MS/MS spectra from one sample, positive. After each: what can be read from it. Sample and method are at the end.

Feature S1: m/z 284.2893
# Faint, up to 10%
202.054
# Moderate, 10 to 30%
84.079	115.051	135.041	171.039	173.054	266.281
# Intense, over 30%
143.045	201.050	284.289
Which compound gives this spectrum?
Low-mass fragments fit 84.079 C5H10N+. tR 9.8 min.

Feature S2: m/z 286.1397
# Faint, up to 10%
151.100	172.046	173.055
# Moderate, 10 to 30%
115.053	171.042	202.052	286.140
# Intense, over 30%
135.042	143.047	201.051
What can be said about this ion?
Formula candidates: C12H20N3O5+, score 0.32; C10H25NO6P+, score 0.22. tR 7.5 min.

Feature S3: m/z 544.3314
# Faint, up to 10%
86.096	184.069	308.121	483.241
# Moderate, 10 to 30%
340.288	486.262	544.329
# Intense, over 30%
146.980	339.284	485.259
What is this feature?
Ion formula C26H52NNaO7P+; adduct and structure open. tR 7.1 min.

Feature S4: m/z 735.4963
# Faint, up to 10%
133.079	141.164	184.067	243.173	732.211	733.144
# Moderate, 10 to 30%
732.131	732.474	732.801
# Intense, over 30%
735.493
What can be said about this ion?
Tentative composition C40H73NaO8P+. A better scan would help confirm this. tR 10.3 min.

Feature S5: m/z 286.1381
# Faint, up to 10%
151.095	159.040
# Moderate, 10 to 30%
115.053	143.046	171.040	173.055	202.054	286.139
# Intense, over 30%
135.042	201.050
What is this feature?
Formula candidates: C12H20N3O5+, score 0.29. tR 9.1 min.

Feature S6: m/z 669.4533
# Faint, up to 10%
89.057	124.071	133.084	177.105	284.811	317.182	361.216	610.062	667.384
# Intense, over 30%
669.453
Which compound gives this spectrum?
Tentative composition C39H66KO6+. Another ion of the same compound would help confirm this. tR 10.5 min.

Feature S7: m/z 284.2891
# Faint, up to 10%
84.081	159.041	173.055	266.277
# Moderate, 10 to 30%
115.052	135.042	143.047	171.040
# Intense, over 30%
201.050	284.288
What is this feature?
Mass differences fit H2O to 266.277. Low-mass fragments fit 84.081 C5H10N+. tR 9.8 min.

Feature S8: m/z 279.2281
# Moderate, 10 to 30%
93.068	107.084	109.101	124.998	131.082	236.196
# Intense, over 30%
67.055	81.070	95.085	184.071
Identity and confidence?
Low-mass fragments fit 67.055 C5H7+. tR 7.1 min.

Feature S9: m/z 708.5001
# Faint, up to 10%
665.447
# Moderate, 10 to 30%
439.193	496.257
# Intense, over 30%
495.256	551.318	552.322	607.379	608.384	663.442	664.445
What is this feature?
Formula candidates: C38H71NNaO9+, score 0.11. Mass differences fit C2H7N to 663.442. tR 11.8 min.

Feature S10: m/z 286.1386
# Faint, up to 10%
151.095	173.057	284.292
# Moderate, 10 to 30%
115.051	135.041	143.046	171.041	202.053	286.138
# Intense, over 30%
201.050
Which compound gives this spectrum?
Formula candidates: C12H20N3O5+, score 0.34. tR 9.6 min.

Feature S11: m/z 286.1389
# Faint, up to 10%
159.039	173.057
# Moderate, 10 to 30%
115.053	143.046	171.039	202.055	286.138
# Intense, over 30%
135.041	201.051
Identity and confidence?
Formula candidates: C12H20N3O5+, score 0.39. tR 8.6 min.

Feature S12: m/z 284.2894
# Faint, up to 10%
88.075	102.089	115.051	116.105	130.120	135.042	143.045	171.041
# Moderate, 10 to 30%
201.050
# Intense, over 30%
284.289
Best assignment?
Unknown. tR 9.0 min.

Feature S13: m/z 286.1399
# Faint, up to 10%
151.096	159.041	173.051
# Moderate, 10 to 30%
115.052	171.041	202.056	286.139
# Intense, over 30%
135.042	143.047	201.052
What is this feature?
Formula candidates: C10H25NO6P+, score 0.35; C12H20N3O5+, score 0.25. tR 7.2 min.

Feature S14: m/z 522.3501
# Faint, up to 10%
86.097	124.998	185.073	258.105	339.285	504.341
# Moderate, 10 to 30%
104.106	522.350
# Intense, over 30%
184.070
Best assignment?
Ion formula C26H53NO7P+; adduct and structure open. A better scan would help confirm this. tR 7.1 min.

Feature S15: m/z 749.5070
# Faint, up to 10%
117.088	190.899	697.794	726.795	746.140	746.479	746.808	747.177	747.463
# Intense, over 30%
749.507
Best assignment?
Ion formula C41H75NaO8P+; adduct and structure open. A better scan would help confirm this. tR 10.9 min.

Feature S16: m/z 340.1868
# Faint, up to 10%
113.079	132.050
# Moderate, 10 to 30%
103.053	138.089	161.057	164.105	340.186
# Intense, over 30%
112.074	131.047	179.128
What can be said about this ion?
Ion formula C21H26NO3+; adduct and structure open. A better scan would help confirm this. Much of the strong signal is not assigned to this ion. tR 7.1 min.

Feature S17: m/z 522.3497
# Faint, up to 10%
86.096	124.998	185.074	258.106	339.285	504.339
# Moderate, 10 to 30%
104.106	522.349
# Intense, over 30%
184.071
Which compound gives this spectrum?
Ion formula C26H53NO7P+; adduct and structure open. A better scan would help confirm this. tR 7.2 min.

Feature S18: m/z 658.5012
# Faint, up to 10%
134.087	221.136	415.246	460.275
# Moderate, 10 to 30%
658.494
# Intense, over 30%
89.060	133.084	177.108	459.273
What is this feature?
Ion formula C40H68NO6+; adduct and structure open. Another ion of the same compound would help confirm this. Much of the strong signal is not assigned to this ion. tR 8.1 min.

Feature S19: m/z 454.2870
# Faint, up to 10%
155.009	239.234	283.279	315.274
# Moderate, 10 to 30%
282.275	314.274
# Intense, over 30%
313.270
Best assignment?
Ion formula C21H45NO7P+; adduct and structure open. A better scan would help confirm this. tR 7.0 min.

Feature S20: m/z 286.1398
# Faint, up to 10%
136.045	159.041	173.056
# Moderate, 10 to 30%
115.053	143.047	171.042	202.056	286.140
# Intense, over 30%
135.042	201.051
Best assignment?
Formula candidates: C12H20N3O5+, score 0.31. tR 7.5 min.

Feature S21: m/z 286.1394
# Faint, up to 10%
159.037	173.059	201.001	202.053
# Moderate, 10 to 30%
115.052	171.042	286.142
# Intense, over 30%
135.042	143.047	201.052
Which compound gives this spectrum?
Formula candidates: C12H20N3O5+, score 0.15. tR 8.0 min.

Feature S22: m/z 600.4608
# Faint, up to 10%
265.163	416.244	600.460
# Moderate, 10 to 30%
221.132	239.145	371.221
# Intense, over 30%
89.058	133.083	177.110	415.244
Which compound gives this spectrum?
Tentative composition C30H66NO10+. A better scan would help confirm this. Much of the strong signal is not assigned to this ion. tR 7.7 min.

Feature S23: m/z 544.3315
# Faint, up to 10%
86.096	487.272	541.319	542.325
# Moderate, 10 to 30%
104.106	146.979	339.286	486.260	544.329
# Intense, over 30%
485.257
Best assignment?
Ion formula C26H52NNaO7P+; adduct and structure open. tR 7.2 min.

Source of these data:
Source given for the study: food metagenome
MS platform: maXis
Study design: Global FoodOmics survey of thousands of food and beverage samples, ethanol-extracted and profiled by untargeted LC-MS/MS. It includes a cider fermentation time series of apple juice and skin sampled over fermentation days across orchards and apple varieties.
This injection: extract: ethanol-water; method: C18 reverse phase, positive ESI, maXis Impact HD; material: food
Data set: GFOP - Food - Plate1-26;28
